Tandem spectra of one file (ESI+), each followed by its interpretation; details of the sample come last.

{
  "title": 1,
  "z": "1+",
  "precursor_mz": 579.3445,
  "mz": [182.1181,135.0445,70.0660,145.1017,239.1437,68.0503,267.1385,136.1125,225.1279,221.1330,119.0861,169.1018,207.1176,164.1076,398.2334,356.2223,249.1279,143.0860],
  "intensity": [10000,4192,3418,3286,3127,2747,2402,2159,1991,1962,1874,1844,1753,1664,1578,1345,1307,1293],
  "label": ["C10H16NO2+","C8H7O2+","C4H8N+","C11H13+","C17H19O+","C4H6N+","C18H19O2+","C9H14N+","C16H17O+","C17H17+","C9H11+","C13H13+","C16H15+","C10H14NO+","C24H32NO4+","","C18H17O+","C11H11+"]
}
Ion formula probably C34H47N2O6+. Observed at 786 s.

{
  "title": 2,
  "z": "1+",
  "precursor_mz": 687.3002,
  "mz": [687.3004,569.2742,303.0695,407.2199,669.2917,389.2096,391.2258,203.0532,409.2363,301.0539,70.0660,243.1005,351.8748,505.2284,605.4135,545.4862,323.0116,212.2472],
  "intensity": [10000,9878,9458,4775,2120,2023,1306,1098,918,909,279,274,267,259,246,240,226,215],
  "label": ["precursor","C30H42NaO9+","C10H16NaO9+","C24H32NaO4+","C34H46NaO12+ (loss of H2O)","C24H30NaO3+","C24H32NaO3+","C6H12NaO6+","C24H34NaO4+","C10H14NaO9+","","","","","","","",""]
}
[M+Na]+ of C34H48O13; a weak lead is CC1CCCC=CC=CC(O)CC(O)CC=CC=CC(OC2OC(COC(=O)CCC(=O)O)C(O)C(O)C2O)CC=CC=CC(=O)O1 or something close to it. Observed at 780 s.
Possible structures for C34H48O13 [M+Na]+ (probability): CC1CCCC=CC=CC(O)CC(O)CC=CC=CC(OC2OC(COC(=O)CCC(=O)O)C(O)C(O)C2O)CC=CC=CC(=O)O1: 0.26; Macrolactin W, CC1CCCC=CC=CC(O)CC(O)CC=CC=CC(OC(=O)CCC(=O)OC2OC(CO)C(O)C(O)C2O)CC=CC=CC(=O)O1: 0.04; none of these: 0.70

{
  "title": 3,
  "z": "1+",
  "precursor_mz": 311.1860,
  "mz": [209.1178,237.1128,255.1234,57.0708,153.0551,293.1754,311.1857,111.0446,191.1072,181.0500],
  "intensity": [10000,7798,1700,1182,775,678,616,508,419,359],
  "label": ["C12H17O3+","C13H17O4+ (loss of C4H10O)","C13H19O5+ (loss of C4H8)","C4H9+","C8H9O3+","C17H25O4+ (loss of H2O)","precursor","C6H7O2+","C12H15O2+",""]
}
Likely formula C17H26O5 ([M+H]+, ion C17H27O5+). Observed at 782 s.

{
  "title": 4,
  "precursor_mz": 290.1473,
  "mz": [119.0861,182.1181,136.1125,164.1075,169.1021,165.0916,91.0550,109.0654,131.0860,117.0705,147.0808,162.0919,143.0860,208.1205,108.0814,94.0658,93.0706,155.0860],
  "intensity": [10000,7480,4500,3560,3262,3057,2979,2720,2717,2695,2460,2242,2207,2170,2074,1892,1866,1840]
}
Ion formula probably C17H21O4+. The selected precursor is its M+1 isotope peak. Observed at 798 s.

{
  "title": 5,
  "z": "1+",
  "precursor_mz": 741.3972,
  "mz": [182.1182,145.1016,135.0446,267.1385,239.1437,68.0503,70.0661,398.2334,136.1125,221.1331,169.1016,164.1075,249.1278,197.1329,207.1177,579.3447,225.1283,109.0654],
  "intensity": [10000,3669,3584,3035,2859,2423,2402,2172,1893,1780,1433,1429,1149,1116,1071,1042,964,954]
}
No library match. Formula candidates: C40H57N2O11+, score 0.14. Precursor loses C6H10O5 to 579.3447. By mass alone: 169.1016 C13H13+, 164.1075 C10H14NO+, 145.1016 C11H13+, 136.1125 C9H14N+, 109.0654 C7H9O+. Observed at 782 s.

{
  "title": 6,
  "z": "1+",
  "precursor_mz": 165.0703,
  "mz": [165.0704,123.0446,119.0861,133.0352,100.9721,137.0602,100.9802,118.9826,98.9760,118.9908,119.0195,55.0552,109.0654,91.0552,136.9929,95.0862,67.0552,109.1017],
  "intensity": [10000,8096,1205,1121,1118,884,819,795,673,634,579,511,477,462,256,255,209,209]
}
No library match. No formula scored well. Observed at 790 s.

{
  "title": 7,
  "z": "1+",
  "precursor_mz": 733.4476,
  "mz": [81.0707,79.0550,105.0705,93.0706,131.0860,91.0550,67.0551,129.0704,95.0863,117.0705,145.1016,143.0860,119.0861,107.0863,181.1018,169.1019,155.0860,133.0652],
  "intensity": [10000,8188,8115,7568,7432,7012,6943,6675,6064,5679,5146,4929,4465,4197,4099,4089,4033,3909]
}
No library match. No formula scored well. By mass alone: 169.1019 C13H13+, 155.0860 C12H11+, 145.1016 C11H13+, 143.0860 C11H11+, 131.0860 C10H11+, 129.0704 C10H9+, 119.0861 C9H11+, 117.0705 C9H9+, 107.0863 C8H11+, 105.0705 C8H9+, 95.0863 C7H11+, 93.0706 C7H9+, 91.0550 C7H7+, 81.0707 C6H9+. Observed at 796 s.

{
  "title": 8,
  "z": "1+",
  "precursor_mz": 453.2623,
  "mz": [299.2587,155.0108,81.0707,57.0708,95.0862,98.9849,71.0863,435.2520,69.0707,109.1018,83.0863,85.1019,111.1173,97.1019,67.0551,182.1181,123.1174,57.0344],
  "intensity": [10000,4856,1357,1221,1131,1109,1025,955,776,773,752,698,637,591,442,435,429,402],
  "label": ["C18H35O3+","C3H8O5P+","C6H9+","C4H9+","C7H11+","H4O4P+","C5H11+","C21H40O7P+ (loss of H2O)","C5H9+","C8H13+","C6H11+","C6H13+","C8H15+","C7H13+","C5H7+","","C9H15+","C3H5O+"]
}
Ion formula probably C21H42O8P+. Class: Glycerophospholipids. Observed at 779 s.

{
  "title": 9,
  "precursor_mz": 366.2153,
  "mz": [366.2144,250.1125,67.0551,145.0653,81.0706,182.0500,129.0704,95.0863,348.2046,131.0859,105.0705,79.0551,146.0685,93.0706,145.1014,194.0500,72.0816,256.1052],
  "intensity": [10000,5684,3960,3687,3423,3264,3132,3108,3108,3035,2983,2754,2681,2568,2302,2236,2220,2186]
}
Ion formula probably C24H29O3+. The selected precursor is its M+1 isotope peak. Observed at 789 s.

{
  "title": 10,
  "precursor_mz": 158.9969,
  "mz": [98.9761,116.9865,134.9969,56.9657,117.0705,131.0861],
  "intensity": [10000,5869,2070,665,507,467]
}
Reads as inorganic or metal-containing ion. Observed at 784 s.

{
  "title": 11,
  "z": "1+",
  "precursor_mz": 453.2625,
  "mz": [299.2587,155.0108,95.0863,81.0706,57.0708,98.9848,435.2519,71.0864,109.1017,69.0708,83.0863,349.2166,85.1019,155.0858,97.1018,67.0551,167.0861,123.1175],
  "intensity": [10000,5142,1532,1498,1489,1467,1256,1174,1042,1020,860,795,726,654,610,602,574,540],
  "label": ["C18H35O3+","C3H8O5P+","C7H11+","C6H9+","C4H9+","H4O4P+","C21H40O7P+ (loss of H2O)","C5H11+","C8H13+","C5H9+","C6H11+","","C6H13+","C12H11+","C7H13+","C5H7+","C13H11+","C9H15+"]
}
Ion formula probably C21H42O8P+. Class: Glycerophospholipids. Observed at 799 s.

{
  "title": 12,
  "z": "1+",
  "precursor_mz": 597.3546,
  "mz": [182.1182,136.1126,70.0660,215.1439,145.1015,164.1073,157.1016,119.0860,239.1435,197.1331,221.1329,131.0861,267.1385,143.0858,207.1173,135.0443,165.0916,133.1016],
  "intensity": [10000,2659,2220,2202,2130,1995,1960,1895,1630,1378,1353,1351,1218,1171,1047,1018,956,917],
  "label": ["C10H16NO2+","C9H14N+","C4H8N+","C15H19O+","C11H13+","C10H14NO+","C12H13+","C9H11+","C17H19O+","C15H17+","C17H17+","C10H11+","C18H19O2+","C11H11+","C16H15+","C8H7O2+","C10H13O2+","C10H13+"]
}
Ion formula probably C34H49N2O7+. Observed at 795 s.

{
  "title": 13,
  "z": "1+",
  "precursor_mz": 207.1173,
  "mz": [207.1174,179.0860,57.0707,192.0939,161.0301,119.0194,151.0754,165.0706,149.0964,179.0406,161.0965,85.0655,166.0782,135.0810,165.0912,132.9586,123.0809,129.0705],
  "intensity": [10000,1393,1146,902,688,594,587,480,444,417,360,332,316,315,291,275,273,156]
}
Ion formula C16H15+; adduct and structure open. May be an in-source fragment. Observed at 788 s.

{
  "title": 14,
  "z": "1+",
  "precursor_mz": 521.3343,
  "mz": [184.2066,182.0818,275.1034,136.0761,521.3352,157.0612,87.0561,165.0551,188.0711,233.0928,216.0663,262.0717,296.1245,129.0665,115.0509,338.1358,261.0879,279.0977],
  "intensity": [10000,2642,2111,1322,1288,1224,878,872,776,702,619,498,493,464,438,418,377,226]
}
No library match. Formula candidates: C27H45N4O6+, score 0.29. By mass alone: 157.0612 C6H9N2O3+, 136.0761 C8H10NO+, 87.0561 C3H7N2O+. Observed at 789 s.

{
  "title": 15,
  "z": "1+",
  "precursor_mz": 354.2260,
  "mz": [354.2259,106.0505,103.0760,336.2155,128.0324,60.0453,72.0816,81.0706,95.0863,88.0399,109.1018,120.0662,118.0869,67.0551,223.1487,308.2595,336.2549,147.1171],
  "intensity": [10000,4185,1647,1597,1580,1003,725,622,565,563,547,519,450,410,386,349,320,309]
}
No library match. Formula candidates: C17H33NNaO5+, score 0.44. Precursor loses H2O to 336.2155. By mass alone: 147.1171 C11H15+, 120.0662 C4H10NO3+, 118.0869 C5H12NO2+, 109.1018 C8H13+, 106.0505 C3H8NO3+, 103.0760 C5H11O2+, 95.0863 C7H11+, 88.0399 C3H6NO2+, 81.0706 C6H9+. Observed at 783 s.

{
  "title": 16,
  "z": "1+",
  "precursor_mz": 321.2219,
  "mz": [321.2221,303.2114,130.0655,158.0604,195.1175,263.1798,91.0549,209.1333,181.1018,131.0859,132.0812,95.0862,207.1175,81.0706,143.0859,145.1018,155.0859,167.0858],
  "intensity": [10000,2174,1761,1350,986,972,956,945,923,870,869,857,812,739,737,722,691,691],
  "label": ["precursor","C23H27+ (loss of H2O)","","","C15H15+","C20H23+ (loss of C3H6O)","C7H7+","C16H17+","C14H13+","C10H11+","","C7H11+","C16H15+","C6H9+","C11H11+","C11H13+","C12H11+","C13H11+"]
}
Ion formula probably C23H29O+. A better scan would help confirm this. Observed at 787 s.

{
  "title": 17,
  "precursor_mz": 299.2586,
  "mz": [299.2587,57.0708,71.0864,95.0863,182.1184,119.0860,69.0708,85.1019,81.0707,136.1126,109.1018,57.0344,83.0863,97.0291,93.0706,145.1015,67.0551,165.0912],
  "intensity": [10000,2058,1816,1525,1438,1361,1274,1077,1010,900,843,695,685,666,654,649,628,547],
  "label": ["precursor","C4H9+","C5H11+","C7H11+","","C9H11+","C5H9+","C6H13+","C6H9+","","C8H13+","C3H5O+","C6H11+","C5H5O2+","C7H9+","C11H13+","C5H7+",""]
}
A weak lead: MG 15:0, C18H36O4, [M+H-H2O]+. Observed at 794 s.

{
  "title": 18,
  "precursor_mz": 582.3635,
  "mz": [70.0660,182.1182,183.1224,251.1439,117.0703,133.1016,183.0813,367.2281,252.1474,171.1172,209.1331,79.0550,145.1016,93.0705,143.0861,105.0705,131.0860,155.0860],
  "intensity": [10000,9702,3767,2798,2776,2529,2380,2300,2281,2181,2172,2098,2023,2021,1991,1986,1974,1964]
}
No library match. No formula scored well. By mass alone: 171.1172 C13H15+, 155.0860 C12H11+, 145.1016 C11H13+, 143.0861 C11H11+, 133.1016 C10H13+, 131.0860 C10H11+, 117.0703 C9H9+, 105.0705 C8H9+, 93.0705 C7H9+, 79.0550 C6H7+. Observed at 794 s.

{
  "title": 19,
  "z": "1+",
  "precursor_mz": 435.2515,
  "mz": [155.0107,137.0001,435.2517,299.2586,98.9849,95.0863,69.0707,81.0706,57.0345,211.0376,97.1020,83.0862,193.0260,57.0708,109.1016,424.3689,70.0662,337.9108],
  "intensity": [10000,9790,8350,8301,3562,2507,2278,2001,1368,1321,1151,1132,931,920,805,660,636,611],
  "label": ["C3H8O5P+","C3H6O4P+","precursor","C18H35O3+","H4O4P+","C7H11+","C5H9+","C6H9+","C3H5O+","C6H12O6P+","C7H13+","C6H11+","C6H10O5P+","C4H9+","C8H13+","","",""]
}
A weak lead: LPG 15:0, C21H43O9P, [M+H-2H2O]+. Observed at 785 s.

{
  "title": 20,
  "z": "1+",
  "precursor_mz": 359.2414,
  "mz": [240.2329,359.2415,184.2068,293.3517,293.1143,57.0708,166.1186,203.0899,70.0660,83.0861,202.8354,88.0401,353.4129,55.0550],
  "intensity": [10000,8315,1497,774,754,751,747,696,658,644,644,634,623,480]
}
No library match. No formula scored well. By mass alone: 88.0401 C3H6NO2+, 83.0861 C6H11+. Observed at 797 s.

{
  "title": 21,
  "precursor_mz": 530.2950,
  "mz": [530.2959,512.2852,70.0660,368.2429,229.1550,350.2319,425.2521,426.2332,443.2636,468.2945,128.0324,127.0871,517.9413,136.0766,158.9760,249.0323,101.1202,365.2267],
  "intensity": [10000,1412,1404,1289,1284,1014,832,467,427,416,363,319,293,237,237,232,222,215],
  "label": ["precursor","C24H43NNaO9+ (loss of H2O)","C4H8N+","C18H35NNaO5+","","C18H33NNaO4+","C21H38NaO7+","","C21H40NaO8+ (loss of C3H5NO2)","C23H43NNaO7+ (loss of CH2O3)","C3H7NNaO3+","","","C8H10NO+","","","",""]
}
Ion formula probably C24H45NNaO10+. Observed at 779 s.
Possible structures for C24H45NO10 [M+Na]+ (probability): Broussonetine B, O=C(CCCCO)CCCCCCCCC1NC(CO)C(O)C1OC1OC(CO)C(O)C(O)C1O: 0.09; Broussonetine A, O=C(CCCO)CCCCCCCCCC1NC(CO)C(O)C1OC1OC(CO)C(O)C(O)C1O: 0.06; O=C(O)CC(CCCCCCCCCC1CCC(O)C(CO)N1)OC1OC(CO)C(O)C(O)C1O: 0.04; none of these: 0.81

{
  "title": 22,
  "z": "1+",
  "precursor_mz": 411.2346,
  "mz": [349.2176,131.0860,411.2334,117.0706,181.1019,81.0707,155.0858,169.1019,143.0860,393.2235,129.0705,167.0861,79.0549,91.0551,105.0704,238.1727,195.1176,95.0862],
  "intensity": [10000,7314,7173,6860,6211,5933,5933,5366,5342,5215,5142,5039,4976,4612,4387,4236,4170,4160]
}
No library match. No formula scored well. Precursor loses H2O to 393.2235. By mass alone: 169.1019 C13H13+, 155.0858 C12H11+, 143.0860 C11H11+, 131.0860 C10H11+, 129.0705 C10H9+, 117.0706 C9H9+, 105.0704 C8H9+, 95.0862 C7H11+, 79.0549 C6H7+. Observed at 794 s.

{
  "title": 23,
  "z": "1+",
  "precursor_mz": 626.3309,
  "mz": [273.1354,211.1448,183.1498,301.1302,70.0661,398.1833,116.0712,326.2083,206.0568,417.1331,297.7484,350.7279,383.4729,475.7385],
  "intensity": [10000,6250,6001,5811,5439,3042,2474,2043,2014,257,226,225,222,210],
  "label": ["C14H17N4O2+","C11H19N2O2+","C10H19N2O+","","C4H8N+","C20H24N5O4+","C5H10NO2+","C16H28N3O4+","C9H8N3O3+","","","","",""]
}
Likely formula C31H43N7O7 ([M+H]+, ion C31H44N7O7+). Observed at 783 s.

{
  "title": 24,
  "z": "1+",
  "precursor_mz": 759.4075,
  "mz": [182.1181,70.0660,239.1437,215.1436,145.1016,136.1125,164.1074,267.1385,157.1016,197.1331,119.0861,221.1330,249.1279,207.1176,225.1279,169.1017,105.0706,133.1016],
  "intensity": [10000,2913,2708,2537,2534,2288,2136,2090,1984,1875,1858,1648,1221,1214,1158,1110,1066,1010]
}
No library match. Formula candidates: C40H59N2O12+, score 0.10. By mass alone: 169.1017 C13H13+, 164.1074 C10H14NO+, 157.1016 C12H13+, 145.1016 C11H13+, 136.1125 C9H14N+, 133.1016 C10H13+, 119.0861 C9H11+, 105.0706 C8H9+. Observed at 781 s.

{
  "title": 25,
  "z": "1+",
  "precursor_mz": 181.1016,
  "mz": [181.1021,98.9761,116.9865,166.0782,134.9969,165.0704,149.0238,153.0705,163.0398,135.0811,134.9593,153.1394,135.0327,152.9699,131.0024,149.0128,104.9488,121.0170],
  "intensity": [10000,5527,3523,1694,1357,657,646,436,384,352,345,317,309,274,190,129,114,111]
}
Ion formula C14H13+; adduct and structure open. May be an in-source fragment. Observed at 795 s.

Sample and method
Source: Bacillus amyloliquefaciens
Mass spectrometer: Q Exactive
Study design: Soil bacterial isolates from a citizen-science antibiotic discovery project were grown and extracted for LC-MS/MS. The dataset was used to mine non-ribosomal peptides by matching spectra to genomes. Runs are one per strain plus blanks or controls, with no treatment groups.
Preparation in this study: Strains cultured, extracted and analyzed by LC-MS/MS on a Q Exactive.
Strain: GZYCT-4
Study: Tiny Earth JGI strains Batch 1
Tags: Tiny Earth, JGI, Antibiotic Discovery
Repository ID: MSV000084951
